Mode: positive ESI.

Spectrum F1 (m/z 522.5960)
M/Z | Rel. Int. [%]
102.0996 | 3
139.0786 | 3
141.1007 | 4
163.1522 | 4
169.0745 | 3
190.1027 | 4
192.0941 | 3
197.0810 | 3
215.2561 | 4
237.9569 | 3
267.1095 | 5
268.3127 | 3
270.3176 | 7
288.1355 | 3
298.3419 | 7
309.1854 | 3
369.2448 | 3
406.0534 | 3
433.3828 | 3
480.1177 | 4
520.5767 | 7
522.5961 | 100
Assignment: Best ion formula, uncertain: C36H76N+. Retention 477 s.

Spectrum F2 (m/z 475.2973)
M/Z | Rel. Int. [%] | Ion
137.1386 | 3 | 
175.0183 | 7 | 
189.0526 | 3 | 
237.1479 | 3 | 
251.0471 | 100 | C12H12O4P+
252.0547 | 19 | C12H13O4P+•
253.1326 | 5 | 
295.1768 | 3 | 
307.1079 | 61 | 
308.1094 | 13 | 
343.2369 | 4 | 
361.2253 | 4 | 
363.1750 | 31 | C20H28O4P+ loss of C8H16
364.1767 | 9 | 
387.3108 | 3 | 
419.2400 | 4 | 
473.2746 | 3 | 
Assignment: Ion C28H44O4P+, likely [M+H]+ of C28H43O4P; structure open. Retention 422 s.
Structure candidates for C28H43O4P [M+H]+, most likely first: bis(2,4-ditert-butylphenyl) hydrogen phosphate, CC(C)(C)c1ccc(OP(=O)(O)Oc2ccc(C(C)(C)C)cc2C(C)(C)C)c(C(C)(C)C)c1: 0.30; bis(2,6-ditert-butylphenyl) hydrogen phosphate, CC(C)(C)c1cccc(C(C)(C)C)c1OP(=O)(O)Oc1c(C(C)(C)C)cccc1C(C)(C)C: 0.07; CC(C)(C)CC(C)(C)c1ccc(OP(=O)(O)Oc2ccc(C(C)(C)CC(C)(C)C)cc2)cc1: 0.04; bis(3,5-ditert-butylphenyl) hydrogen phosphate, CC(C)(C)c1cc(OP(=O)(O)Oc2cc(C(C)(C)C)cc(C(C)(C)C)c2)cc(C(C)(C)C)c1: 0.03; something else: 0.56

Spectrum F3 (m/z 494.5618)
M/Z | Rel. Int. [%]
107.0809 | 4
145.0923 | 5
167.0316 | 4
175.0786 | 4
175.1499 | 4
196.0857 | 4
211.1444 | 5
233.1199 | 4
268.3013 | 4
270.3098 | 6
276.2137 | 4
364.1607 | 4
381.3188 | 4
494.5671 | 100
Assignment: Best ion formula, uncertain: C34H72N+. A better scan would help confirm this. Retention 451 s.

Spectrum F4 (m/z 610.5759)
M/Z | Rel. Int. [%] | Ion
133.0064 | 5 | 
213.1400 | 3 | 
255.2334 | 18 | C16H31O2+
256.2337 | 4 | 
279.1464 | 3 | 
283.2645 | 100 | C18H35O2+
284.2649 | 12 | 
290.1796 | 3 | 
296.3319 | 6 | C20H42N+
300.2958 | 3 | 
310.3158 | 7 | 
311.2981 | 16 | C20H39O2+
312.2944 | 5 | 
325.3332 | 3 | 
457.3630 | 3 | 
563.5153 | 3 | 
608.6113 | 4 | 
608.6651 | 9 | 
610.5784 | 8 | C38H76NO4+ (precursor)
Assignment: Best ion formula, uncertain: C38H76NO4+. Retention 453 s.
Structure candidates for C38H76NO4 [M]+, most likely first: bis(2-hexadecanoyloxyethyl)-dimethylazanium, CCCCCCCCCCCCCCCC(=O)OCC[N+](C)(C)CCOC(=O)CCCCCCCCCCCCCCC: 0.36; something else: 0.64

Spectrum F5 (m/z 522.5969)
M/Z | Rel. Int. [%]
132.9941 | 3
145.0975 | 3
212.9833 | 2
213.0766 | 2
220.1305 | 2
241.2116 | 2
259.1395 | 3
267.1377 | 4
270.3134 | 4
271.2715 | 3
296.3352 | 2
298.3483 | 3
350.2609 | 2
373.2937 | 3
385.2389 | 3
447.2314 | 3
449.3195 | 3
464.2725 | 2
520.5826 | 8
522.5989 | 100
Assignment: Best ion formula, uncertain: C36H76N+. Retention 484 s.

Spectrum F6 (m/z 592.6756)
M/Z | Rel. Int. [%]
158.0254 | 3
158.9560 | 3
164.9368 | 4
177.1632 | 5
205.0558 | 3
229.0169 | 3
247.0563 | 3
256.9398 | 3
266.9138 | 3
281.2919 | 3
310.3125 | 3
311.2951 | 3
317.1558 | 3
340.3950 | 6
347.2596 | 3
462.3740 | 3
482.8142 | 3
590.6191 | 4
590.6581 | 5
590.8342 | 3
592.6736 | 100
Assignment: Best ion formula, uncertain: C41H86N+. A better scan would help confirm this. Retention 441 s.

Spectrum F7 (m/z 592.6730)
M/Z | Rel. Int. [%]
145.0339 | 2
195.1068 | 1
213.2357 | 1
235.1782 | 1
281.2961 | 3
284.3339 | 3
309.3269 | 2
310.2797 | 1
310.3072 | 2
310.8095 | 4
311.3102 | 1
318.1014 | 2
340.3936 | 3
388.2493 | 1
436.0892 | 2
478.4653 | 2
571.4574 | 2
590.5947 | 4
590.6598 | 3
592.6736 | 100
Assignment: Composition C41H86N+; not identified further. A better scan would help confirm this. Retention 457 s.

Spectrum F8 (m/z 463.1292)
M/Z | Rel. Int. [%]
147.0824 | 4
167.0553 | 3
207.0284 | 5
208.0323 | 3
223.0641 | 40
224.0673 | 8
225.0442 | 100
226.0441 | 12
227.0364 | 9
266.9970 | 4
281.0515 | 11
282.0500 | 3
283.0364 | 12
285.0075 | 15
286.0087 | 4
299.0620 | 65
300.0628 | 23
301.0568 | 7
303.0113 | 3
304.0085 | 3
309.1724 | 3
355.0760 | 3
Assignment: No confident formula. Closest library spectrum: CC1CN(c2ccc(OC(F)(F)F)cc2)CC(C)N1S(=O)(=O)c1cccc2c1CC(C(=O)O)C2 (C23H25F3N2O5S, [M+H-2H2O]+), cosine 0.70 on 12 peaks; too weak to name it. Retention 428 s.

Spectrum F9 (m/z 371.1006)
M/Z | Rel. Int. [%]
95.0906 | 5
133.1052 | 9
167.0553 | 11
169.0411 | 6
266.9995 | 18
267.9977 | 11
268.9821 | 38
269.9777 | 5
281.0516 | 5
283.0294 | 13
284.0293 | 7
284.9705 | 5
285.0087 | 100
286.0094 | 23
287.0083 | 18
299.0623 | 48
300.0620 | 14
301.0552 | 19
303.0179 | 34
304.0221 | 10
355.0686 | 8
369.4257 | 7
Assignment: Reads as siloxane background ion. Retention 463 s.

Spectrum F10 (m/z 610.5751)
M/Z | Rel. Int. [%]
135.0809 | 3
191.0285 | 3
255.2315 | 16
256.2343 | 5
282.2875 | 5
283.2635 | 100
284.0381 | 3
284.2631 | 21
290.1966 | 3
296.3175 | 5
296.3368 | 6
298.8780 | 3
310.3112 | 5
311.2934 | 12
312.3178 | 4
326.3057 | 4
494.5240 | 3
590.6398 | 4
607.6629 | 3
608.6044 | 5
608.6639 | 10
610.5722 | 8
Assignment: Ranked ion formulas (unconfirmed): C38H76NO4+ (score 0.39, explains 33%). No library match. Retention 470 s.

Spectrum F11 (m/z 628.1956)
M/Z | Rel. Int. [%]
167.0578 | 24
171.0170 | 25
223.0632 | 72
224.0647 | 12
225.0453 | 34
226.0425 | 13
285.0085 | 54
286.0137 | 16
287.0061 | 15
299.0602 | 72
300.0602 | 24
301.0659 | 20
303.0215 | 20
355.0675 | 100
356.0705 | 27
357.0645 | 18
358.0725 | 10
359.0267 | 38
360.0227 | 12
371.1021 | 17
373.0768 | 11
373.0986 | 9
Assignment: Reads as siloxane background ion. Retention 485 s.

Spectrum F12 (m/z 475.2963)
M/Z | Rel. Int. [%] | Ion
147.0677 | 2 | 
232.1258 | 3 | 
251.0473 | 100 | C12H12O4P+
251.0935 | 2 | 
252.0502 | 13 | 
253.0565 | 2 | 
307.1067 | 71 | 
307.2651 | 3 | 
308.1134 | 23 | 
363.1747 | 33 | C20H28O4P+ loss of C8H16
364.1764 | 14 | 
419.2332 | 3 | 
423.7927 | 2 | 
439.1979 | 3 | 
473.3167 | 2 | 
Assignment: Tentatively bis(2,4-ditert-butylphenyl) hydrogen phosphate, CC(C)(C)c1ccc(OP(=O)(O)Oc2ccc(C(C)(C)C)cc2C(C)(C)C)c(C(C)(C)C)c1 (C28H43O4P, [M+H]+). Class: Organic phosphoric acids and derivatives. A better scan would help confirm this. Retention 423 s.
Structure candidates for C28H43O4P [M+H]+, most likely first: bis(2,4-ditert-butylphenyl) hydrogen phosphate, CC(C)(C)c1ccc(OP(=O)(O)Oc2ccc(C(C)(C)C)cc2C(C)(C)C)c(C(C)(C)C)c1: 0.54; something else: 0.46

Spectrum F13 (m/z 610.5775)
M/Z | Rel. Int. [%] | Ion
97.0344 | 2 | 
113.1395 | 2 | 
121.1081 | 2 | 
180.1013 | 2 | 
245.1131 | 2 | 
255.2314 | 16 | C16H31O2+
279.0818 | 2 | 
283.2644 | 100 | C18H35O2+
284.2652 | 15 | 
285.2682 | 2 | 
296.3348 | 7 | C20H42N+
306.0825 | 2 | 
310.3087 | 3 | 
310.7829 | 2 | 
311.2943 | 15 | C20H39O2+
352.3296 | 2 | 
353.3951 | 2 | 
409.2008 | 2 | 
462.2973 | 2 | 
607.6561 | 4 | 
608.6673 | 20 | 
610.5745 | 6 | C38H76NO4+ (precursor)
Assignment: Best ion formula, uncertain: C38H76NO4+. Retention 471 s.
Structure candidates for C38H76NO4 [M]+, most likely first: bis(2-hexadecanoyloxyethyl)-dimethylazanium, CCCCCCCCCCCCCCCC(=O)OCC[N+](C)(C)CCOC(=O)CCCCCCCCCCCCCCC: 0.36; something else: 0.64

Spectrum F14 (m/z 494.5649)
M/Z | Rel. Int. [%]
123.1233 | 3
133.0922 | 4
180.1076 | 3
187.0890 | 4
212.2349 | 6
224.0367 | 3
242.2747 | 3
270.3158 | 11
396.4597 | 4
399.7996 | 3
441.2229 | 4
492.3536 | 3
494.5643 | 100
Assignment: Best ion formula, uncertain: C34H72N+. Retention 484 s.

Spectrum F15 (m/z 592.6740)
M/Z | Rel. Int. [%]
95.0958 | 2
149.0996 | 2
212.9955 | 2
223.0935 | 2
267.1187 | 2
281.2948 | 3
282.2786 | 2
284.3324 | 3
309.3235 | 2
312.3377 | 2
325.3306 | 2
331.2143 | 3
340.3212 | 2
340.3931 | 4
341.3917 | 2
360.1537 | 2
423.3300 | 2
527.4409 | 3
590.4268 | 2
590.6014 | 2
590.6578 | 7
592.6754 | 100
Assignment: Best ion formula, uncertain: C41H86N+. Retention 460 s.

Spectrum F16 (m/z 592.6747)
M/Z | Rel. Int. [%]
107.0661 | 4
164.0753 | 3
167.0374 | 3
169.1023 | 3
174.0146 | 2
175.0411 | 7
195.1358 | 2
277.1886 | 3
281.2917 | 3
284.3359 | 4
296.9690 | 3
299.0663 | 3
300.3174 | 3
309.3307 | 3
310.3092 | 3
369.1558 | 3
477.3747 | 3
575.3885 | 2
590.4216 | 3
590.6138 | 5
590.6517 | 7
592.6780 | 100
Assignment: Best ion formula, uncertain: C41H86N+. A better scan would help confirm this. Retention 445 s.

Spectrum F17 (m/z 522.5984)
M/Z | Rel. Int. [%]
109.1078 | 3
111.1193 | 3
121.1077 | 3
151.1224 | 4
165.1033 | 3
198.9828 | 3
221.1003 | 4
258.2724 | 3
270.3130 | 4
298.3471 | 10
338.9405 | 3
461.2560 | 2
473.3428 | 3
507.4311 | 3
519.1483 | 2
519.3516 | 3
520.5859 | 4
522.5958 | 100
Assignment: Composition C36H76N+; not identified further. A better scan would help confirm this. Retention 481 s.

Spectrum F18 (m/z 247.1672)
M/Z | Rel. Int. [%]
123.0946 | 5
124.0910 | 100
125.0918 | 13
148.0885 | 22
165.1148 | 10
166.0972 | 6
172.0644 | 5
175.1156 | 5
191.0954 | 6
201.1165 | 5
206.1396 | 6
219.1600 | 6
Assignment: Best ion formula, uncertain: C12H19N6+. This spectrum alone may not be enough to confirm it. Much of the strong signal is not assigned to this ion. Retention 476 s.

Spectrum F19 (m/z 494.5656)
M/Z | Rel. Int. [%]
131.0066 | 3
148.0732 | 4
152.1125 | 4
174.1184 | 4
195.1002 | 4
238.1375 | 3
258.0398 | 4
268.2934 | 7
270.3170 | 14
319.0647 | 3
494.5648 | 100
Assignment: Best ion formula, uncertain: C34H72N+. Retention 450 s.

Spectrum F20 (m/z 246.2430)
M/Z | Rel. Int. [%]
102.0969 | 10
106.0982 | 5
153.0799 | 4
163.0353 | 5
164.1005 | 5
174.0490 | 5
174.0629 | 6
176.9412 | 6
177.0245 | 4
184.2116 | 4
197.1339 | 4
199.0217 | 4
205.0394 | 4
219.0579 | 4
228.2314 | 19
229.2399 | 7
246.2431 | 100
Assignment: Ion C14H32NO2+, likely [M+H]+ of C14H31NO2; structure open. Retention 258 s.

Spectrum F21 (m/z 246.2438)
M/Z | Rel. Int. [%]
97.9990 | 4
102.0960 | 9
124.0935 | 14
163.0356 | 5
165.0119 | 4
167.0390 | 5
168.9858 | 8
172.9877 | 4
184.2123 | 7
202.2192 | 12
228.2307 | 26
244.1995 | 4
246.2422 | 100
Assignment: Composition C14H32NO2+; not identified further. A better scan would help confirm this. Retention 255 s.

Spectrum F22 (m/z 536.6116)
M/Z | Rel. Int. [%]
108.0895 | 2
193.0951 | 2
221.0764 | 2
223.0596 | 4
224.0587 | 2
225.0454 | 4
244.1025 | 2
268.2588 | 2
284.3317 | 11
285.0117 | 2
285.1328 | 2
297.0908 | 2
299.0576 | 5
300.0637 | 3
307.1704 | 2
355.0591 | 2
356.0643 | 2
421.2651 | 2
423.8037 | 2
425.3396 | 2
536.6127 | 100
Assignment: Best ion formula, uncertain: C37H78N+. Retention 444 s.

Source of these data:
Instrument: impact
Run type: blank
Dataset: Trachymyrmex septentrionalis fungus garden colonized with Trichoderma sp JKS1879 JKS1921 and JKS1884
